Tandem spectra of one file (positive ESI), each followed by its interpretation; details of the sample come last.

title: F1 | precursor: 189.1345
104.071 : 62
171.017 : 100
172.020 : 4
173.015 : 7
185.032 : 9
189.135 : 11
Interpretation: Ion formula C7H17N4O2+; adduct and structure open. A better scan would help confirm this. Much of the strong signal is not assigned to this ion.

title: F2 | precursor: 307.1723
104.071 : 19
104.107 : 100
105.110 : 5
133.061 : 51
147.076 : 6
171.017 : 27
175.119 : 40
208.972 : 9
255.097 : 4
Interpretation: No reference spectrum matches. Ranked ion formulas (unconfirmed): C10H23N6O5+ (60% of fragment height). By mass alone: 147.076 C5H11N2O3+, 104.107 C5H14NO+, 104.071 C4H10NO2+. Commonly read as 104.107 (choline), though other structures fit.

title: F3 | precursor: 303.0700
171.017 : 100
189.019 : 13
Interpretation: Ion formula C8H16KN4O6+; adduct and structure open. This ion alone may not settle the call. CE 53.
Peak assignments: 171.017: C4H8KN2O3+

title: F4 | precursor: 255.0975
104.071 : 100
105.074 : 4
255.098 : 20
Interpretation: Ion formula probably C11H15N2O5+.
Peak assignments: 104.071: C4H10NO2+; 255.098: precursor

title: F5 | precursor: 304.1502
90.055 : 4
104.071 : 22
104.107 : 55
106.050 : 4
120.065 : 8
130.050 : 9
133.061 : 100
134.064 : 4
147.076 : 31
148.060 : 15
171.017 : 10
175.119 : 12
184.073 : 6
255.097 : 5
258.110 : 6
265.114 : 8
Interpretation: [M+H]+ of C12H21N3O6, probably Nicotianamine, NC(CCNC(CCN1CCC1C(=O)O)C(=O)O)C(=O)O. Likely class: Carboxylic acids and derivatives. A better scan would help confirm this.
Peak assignments: 90.055: C3H8NO2+; 104.071: C4H10NO2+; 104.107: C5H14NO+; 106.050: C3H8NO3+; 120.065: C4H10NO3+; 130.050: C5H8NO3+; 133.061: C4H9N2O3+; 147.076: C5H11N2O3+; 148.060: C5H10NO4+; 255.097: C11H15N2O5+ loss of CH7NO
Structure candidates for C12H21N3O6 [M+H]+, most likely first: Nicotianamine, NC(CCNC(CCN1CCC1C(=O)O)C(=O)O)C(=O)O (71%); not listed (29%)

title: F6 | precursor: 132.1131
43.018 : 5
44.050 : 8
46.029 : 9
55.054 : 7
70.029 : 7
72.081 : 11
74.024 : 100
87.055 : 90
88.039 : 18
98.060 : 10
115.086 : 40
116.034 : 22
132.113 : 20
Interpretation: Ion C5H14N3O+, likely [M+H]+ of C5H13N3O; structure open. CE 53.

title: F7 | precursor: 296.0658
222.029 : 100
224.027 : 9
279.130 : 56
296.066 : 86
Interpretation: [M+K]+ of C8H20NO6P, probably Glycero-3-phosphocholine, C[N+](C)(C)CCOP(=O)([O-])OCC(O)CO. This ion alone may not settle the call.
Peak assignments: 222.029: C5H14KNO4P+ loss of C3H6O2; 296.066: precursor

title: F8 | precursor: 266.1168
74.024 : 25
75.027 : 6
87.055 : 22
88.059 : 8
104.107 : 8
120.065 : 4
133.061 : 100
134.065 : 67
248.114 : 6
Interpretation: Ion formula probably C8H17N4O6+. What was isolated is the M+1 isotope of that ion. CE 53.

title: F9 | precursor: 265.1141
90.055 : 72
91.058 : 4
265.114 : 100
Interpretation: Ion formula C8H17N4O6+; adduct and structure open. A better scan would help confirm this.
Peak assignments: 90.055: C3H8NO2+; 265.114: precursor

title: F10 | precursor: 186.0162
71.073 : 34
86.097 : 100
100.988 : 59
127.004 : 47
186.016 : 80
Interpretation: Ion formula C5H9KNO4+; adduct and structure open. This ion alone may not settle the call. CE 53.

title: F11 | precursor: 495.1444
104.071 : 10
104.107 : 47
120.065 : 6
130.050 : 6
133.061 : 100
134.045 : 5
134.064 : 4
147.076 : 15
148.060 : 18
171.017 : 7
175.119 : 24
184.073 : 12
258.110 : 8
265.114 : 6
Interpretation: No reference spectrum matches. No formula scored well. By mass alone: 148.060 C5H10NO4+, 147.076 C5H11N2O3+, 130.050 C5H8NO3+, 120.065 C4H10NO3+, 104.107 C5H14NO+, 104.071 C4H10NO2+. Commonly read as 104.107 (choline), though other structures fit.

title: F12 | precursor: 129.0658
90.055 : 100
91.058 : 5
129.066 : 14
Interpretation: Ion formula C5H9N2O2+; adduct and structure open. This ion alone may not settle the call.
Peak assignments: 90.055: C3H8NO2+ loss of C2HN; 129.066: precursor

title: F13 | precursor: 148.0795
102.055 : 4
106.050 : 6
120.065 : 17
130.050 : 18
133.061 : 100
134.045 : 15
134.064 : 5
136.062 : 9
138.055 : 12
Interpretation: Ion C5H11N2O3+, likely [M+H]+ of C5H10N2O3; structure open. What was isolated is the M+1 isotope of that ion.

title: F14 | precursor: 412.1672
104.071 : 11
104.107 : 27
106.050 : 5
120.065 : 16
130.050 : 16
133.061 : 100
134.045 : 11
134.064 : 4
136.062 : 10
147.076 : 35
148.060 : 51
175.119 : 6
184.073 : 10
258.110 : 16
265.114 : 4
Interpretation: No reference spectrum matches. Ranked ion formulas (unconfirmed): C13H26N5O10+ (95% of fragment height). By mass alone: 148.060 C5H10NO4+, 147.076 C5H11N2O3+, 136.062 C5H6N5+, 130.050 C5H8NO3+, 120.065 C4H10NO3+, 104.107 C5H14NO+, 104.071 C4H10NO2+. Commonly read as 104.107 (choline), though other structures fit.

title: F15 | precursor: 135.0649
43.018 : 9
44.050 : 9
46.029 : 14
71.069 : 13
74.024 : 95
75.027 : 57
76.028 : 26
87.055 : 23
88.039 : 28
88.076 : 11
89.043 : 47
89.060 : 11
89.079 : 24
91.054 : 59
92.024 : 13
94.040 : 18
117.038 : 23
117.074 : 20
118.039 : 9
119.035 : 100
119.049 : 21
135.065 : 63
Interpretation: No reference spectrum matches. No formula scored well. Losses from the precursor: CH2O2 to 89.060. By mass alone: 119.035 C5H3N4+, 94.040 C4H4N3+, 92.024 C4H2N3+, 89.060 C4H9O2+, 88.039 C3H6NO2+, 87.055 C3H7N2O+, 74.024 C2H4NO2+, 44.050 C2H6N+, 43.018 C2H3O+. CE 53.

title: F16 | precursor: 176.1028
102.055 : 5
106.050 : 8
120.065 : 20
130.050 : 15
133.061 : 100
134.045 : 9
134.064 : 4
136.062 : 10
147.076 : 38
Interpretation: Ion C6H14N3O3+, likely [M+H]+ of C6H13N3O3; structure open.
Peak assignments: 102.055: C4H8NO2+ loss of C2H6N2O; 106.050: C3H8NO3+ loss of C3H6N2; 120.065: C4H10NO3+ loss of C2H4N2; 130.050: C5H8NO3+ loss of CH6N2; 133.061: C4H9N2O3+ loss of C2H5N; 147.076: C5H11N2O3+ loss of CH3N

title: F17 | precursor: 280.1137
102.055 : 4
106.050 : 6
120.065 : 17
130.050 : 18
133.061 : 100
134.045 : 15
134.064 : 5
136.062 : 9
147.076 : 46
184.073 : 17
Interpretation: Ion formula probably C9H18N3O7+. A better scan would help confirm this.
Peak assignments: 102.055: C4H8NO2+; 106.050: C3H8NO3+; 120.065: C4H10NO3+; 130.050: C5H8NO3+; 133.061: C4H9N2O3+; 134.045: C4H8NO4+; 147.076: C5H11N2O3+

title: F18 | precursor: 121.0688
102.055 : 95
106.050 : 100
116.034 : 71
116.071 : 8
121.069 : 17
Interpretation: Ion C4H10NO3+, likely [M+H]+ of C4H9NO3; structure open. What was isolated is the M+1 isotope of that ion.

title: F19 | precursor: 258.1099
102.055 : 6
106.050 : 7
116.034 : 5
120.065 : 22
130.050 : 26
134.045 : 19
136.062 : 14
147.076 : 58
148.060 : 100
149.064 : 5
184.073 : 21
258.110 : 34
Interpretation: Ion formula C8H21NO6P+; adduct and structure open. A better scan would help confirm this.

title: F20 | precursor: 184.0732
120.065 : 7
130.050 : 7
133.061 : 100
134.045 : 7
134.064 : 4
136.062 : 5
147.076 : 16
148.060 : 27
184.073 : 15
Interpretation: Ion formula C5H15NO4P+; adduct and structure open. A better scan would help confirm this. Much of the strong signal is not assigned to this ion.

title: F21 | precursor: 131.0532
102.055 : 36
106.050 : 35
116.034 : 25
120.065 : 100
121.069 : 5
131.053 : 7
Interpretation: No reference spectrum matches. No formula scored well.

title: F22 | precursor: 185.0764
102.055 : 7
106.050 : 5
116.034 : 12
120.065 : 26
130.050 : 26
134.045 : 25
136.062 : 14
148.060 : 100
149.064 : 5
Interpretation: Ion formula C5H15NO4P+; adduct and structure open. What was isolated is the M+1 isotope of that ion.
